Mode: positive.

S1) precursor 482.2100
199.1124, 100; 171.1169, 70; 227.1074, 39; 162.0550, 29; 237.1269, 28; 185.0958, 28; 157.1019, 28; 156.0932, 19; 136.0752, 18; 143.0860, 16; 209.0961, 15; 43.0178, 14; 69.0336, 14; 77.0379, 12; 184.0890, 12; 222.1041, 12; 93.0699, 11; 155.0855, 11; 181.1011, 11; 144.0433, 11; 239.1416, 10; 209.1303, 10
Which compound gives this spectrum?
Small ions: 171.1169 C13H15+, 157.1019 C12H13+, 155.0855 C12H11+, 143.0860 C11H11+, 93.0699 C7H9+, 77.0379 C6H5+, 43.0178 C2H3O+. Tentative formulas, best first: C34H28NO2+, score 0.29. It comes off at 5.1 min.

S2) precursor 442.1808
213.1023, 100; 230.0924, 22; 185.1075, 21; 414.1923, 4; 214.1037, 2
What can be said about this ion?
Tentative formulas, best first: C19H28N3O9+, score 0.25. It comes off at 5.1 min.

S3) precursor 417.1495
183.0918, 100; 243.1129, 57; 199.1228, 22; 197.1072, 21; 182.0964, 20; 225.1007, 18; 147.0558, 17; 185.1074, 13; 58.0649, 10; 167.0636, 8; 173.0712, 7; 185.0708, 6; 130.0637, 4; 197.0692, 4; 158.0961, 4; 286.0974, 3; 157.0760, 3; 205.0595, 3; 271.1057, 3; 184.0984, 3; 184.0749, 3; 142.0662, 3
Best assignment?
Tentative formulas, best first: C17H25N2O10+, score 0.50. The first would be C17H24N2O10 as [M+H]+. Assuming C17H25N2O10+: main product ions: 243.1129 C14H15N2O2+, 225.1007 C14H13N2O+, 199.1228 C13H15N2+, 197.1072 C13H13N2+, 185.1074 C12H13N2+, 185.0708 C11H9N2O+, 183.0918 C12H11N2+, 182.0964 C13H12N+, 173.0712 C10H9N2O+, 147.0558 C8H7N2O+, 58.0649 C3H8N+. It comes off at 5.2 min.

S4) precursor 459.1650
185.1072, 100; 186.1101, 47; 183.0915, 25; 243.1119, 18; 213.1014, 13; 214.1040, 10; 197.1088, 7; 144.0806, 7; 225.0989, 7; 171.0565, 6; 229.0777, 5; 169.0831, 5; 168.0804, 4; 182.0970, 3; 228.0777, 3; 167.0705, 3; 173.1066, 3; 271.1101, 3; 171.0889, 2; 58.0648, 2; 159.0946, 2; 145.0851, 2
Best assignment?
Composition C25H23N4O5+; not identified further. A better scan would help confirm this. It comes off at 5.2 min.
Peak formulas, by exact mass: 144.0806 C10H10N+; 183.0915 C12H11N2+; 185.1072 C12H13N2+; 213.1014 C13H13N2O+; 225.0989 C9H13N4O3+; 243.1119 C14H15N2O2+
Candidates, with the chance of each: CC(=O)c1nc2ccccc2c(=O)n1C1CC2(OC1=O)c1ccccc1N1C(=O)C(C)(C)NC12 as [M+H]+ (14%); CC(=O)c1nc2ccccc2c(=O)n1C(CC1(O)c2ccccc2N2C(=O)C(C)(C)NC21)C(=O)O as [M+H-H2O]+ (4%); other (82%)

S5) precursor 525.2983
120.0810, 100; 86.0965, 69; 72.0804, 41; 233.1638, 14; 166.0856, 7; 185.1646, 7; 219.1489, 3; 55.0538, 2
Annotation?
Small ions: 120.0810 C8H10N+, 86.0965 C5H12N+, 72.0804 C4H10N+. Tentative formulas, best first: C27H45N2O6S+, score 0.29. It comes off at 5.3 min.

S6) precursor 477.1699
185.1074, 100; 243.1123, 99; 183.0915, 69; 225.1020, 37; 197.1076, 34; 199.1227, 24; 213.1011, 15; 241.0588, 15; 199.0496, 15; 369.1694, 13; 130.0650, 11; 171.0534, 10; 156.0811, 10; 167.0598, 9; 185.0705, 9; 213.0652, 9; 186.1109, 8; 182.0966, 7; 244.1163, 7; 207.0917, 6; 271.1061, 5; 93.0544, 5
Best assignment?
Small ions: 156.0811 C11H10N+, 130.0650 C9H8N+, 93.0544 C3H9O3+. Tentative formulas, best first: C19H29N2O12+, score 0.45. It comes off at 5.3 min.

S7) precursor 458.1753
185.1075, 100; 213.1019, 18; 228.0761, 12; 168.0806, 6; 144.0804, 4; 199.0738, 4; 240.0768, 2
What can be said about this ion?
Tentative formulas, best first: C19H28N3O10+, score 0.35; C15H34NNaO11P+, score 0.10. It comes off at 5.3 min.

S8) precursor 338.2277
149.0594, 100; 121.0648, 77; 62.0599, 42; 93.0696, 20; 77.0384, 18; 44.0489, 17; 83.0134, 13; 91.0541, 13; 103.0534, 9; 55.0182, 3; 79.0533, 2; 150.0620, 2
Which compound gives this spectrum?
Small ions: 103.0534 C8H7+, 93.0696 C7H9+, 91.0541 C7H7+, 83.0134 C4H3O2+, 77.0384 C6H5+, 62.0599 C2H8NO+, 44.0489 C2H6N+. It comes off at 5.3 min.

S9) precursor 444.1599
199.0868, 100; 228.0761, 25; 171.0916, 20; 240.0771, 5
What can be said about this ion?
Tentative formulas, best first: C18H26N3O10+, score 0.37. It comes off at 5.3 min.

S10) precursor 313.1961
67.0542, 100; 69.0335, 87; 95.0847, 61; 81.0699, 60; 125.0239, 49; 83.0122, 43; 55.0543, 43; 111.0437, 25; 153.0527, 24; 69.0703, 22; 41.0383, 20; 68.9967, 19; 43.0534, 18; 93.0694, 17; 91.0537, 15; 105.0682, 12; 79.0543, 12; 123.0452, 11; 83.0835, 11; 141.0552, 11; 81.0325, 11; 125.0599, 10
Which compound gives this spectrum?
Small ions: 125.0599 C7H9O2+, 95.0847 C7H11+, 93.0694 C7H9+, 91.0537 C7H7+, 83.0122 C4H3O2+, 81.0699 C6H9+, 79.0543 C6H7+, 69.0703 C5H9+, 67.0542 C5H7+, 55.0543 C4H7+, 43.0534 C3H7+, 41.0383 C3H5+. It comes off at 5.4 min.

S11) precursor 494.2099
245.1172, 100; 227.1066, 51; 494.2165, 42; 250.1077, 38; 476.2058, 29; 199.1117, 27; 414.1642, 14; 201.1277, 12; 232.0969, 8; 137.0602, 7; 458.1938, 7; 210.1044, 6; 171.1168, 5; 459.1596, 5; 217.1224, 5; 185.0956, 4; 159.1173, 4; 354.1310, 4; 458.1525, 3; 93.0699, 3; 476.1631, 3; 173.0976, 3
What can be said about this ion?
Tentative formulas, best first: C27H32N3O4S+, score 0.13. It comes off at 5.5 min.

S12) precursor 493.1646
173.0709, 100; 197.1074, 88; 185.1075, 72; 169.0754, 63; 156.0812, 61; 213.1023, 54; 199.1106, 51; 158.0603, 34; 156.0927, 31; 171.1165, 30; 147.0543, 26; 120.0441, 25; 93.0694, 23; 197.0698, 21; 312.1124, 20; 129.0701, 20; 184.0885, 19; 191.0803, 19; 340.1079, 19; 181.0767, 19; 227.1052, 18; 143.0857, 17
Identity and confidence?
Small ions: 171.1165 C13H15+, 156.0812 C11H10N+, 143.0857 C11H11+, 129.0701 C10H9+, 93.0694 C7H9+. It comes off at 5.6 min.

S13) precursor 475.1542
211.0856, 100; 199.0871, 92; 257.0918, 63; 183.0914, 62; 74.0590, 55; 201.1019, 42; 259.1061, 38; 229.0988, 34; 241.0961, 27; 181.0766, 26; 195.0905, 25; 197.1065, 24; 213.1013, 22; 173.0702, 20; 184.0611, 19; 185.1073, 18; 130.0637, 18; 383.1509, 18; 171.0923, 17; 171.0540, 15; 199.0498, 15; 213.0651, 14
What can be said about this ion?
Small ions: 74.0590 C3H8NO+. It comes off at 5.6 min.

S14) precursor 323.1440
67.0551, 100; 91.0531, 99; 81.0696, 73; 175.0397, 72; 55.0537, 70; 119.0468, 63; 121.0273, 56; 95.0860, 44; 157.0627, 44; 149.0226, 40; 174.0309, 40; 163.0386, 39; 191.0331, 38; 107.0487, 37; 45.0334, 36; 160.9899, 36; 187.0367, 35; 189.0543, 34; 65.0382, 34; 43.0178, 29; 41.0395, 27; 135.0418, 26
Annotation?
Small ions: 95.0860 C7H11+, 81.0696 C6H9+, 67.0551 C5H7+, 65.0382 C5H5+, 55.0537 C4H7+, 45.0334 C2H5O+, 43.0178 C2H3O+, 41.0395 C3H5+. It comes off at 5.6 min.

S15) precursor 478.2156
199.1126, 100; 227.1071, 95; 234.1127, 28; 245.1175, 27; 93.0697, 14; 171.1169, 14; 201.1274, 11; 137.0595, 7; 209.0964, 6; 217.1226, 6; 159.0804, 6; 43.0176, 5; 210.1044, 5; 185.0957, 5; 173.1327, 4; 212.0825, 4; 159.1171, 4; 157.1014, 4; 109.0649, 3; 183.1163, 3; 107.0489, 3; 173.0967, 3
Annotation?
Small ions: 171.1169 C13H15+, 93.0697 C7H9+, 43.0176 C2H3O+. It comes off at 5.8 min.

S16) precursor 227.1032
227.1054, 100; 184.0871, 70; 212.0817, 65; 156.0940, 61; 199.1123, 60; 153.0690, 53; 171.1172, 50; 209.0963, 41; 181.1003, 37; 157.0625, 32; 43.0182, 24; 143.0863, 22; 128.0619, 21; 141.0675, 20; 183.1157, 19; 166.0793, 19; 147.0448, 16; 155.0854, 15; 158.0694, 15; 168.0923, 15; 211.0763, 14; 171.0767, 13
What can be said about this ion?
Small ions: 171.1172 C13H15+, 155.0854 C12H11+, 143.0863 C11H11+, 43.0182 C2H3O+. Tentative formulas, best first: C13H16NaO2+, score 0.09. It comes off at 5.8 min.

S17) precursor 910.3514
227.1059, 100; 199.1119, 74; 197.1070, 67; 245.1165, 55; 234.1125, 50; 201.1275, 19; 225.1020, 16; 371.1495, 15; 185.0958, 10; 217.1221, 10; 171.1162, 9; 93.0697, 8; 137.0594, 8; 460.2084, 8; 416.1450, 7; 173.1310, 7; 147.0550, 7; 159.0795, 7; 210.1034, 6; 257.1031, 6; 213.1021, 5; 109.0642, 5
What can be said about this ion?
Small ions: 171.1162 C13H15+, 93.0697 C7H9+. It comes off at 5.9 min.

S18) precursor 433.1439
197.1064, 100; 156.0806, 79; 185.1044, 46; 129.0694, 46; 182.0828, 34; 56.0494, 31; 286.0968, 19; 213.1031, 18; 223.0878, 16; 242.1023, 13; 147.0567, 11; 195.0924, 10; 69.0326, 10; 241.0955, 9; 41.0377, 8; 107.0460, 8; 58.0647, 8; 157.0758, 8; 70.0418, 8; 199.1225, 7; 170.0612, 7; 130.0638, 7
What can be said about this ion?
Small ions: 157.0758 C10H9N2+, 156.0806 C11H10N+, 129.0694 C10H9+, 58.0647 C3H8N+, 56.0494 C3H6N+, 41.0377 C3H5+. It comes off at 5.9 min.

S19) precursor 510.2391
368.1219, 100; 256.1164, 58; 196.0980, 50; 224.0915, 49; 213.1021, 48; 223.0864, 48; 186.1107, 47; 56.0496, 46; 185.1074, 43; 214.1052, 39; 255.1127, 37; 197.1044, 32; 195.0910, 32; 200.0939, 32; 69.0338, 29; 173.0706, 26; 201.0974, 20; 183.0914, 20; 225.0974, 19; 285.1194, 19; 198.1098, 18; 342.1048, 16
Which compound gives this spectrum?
Small ions: 69.0338 C4H5O+, 56.0496 C3H6N+. It comes off at 6.1 min.

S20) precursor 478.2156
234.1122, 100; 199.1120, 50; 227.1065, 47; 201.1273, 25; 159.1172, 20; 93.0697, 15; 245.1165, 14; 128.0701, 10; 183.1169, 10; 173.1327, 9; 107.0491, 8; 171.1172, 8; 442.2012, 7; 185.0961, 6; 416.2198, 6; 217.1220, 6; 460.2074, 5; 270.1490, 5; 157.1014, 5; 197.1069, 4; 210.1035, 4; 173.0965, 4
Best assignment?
Small ions: 173.1327 C13H17+, 171.1172 C13H15+, 159.1172 C12H15+, 93.0697 C7H9+. Tentative formulas, best first: C23H32N3O8+, score 0.11. It comes off at 6.3 min.

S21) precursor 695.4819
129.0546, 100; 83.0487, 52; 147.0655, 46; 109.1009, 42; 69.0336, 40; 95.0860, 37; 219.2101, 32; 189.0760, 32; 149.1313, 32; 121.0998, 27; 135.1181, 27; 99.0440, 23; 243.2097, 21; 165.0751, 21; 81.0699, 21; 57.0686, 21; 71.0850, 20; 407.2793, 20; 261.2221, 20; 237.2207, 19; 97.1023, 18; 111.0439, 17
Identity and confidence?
Small ions: 109.1009 C8H13+, 95.0860 C7H11+, 81.0699 C6H9+, 71.0850 C5H11+. Tentative formulas, best first: C38H67N2O9+, score 0.11. It comes off at 6.4 min.

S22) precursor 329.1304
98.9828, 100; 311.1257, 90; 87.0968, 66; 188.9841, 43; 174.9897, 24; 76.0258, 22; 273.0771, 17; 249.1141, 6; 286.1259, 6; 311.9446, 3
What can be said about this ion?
Ion formula probably C18H21N2O2S+. A better scan would help confirm this. Much of the strong signal is not assigned to this ion. It comes off at 6.4 min.

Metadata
Source: Penicillium atrosanguineum
Mass spectrometer: 6545 Q-TOF LC/MS
Preparation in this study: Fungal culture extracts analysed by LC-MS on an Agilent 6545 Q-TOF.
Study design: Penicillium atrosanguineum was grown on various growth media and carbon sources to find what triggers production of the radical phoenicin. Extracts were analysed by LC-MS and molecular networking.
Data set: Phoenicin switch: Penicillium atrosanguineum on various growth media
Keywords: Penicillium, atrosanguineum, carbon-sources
